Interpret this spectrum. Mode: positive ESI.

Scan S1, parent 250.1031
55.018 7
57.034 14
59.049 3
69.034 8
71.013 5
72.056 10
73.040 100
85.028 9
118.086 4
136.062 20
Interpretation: Ranked ion formulas (unconfirmed): C8H16N3O6+ 0.65. The first would be C8H15N3O6 as [M+H]+. Assuming C8H16N3O6+: fragment formulas: 85.028 C4H5O2+, 73.040 C2H5N2O+, 71.013 C3H3O2+, 69.034 C4H5O+, 57.034 C3H5O+, 55.018 C3H3O+. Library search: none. Observed at 528 s.

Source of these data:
Source: Escherichia coli
Mass spectrometer: Exactive (Thermo Scientific)
Title: MetaboLights MTBLS464 - GNPS Untargeted Metabolomics To Ascertain Antibiotic Modes of Action
MassIVE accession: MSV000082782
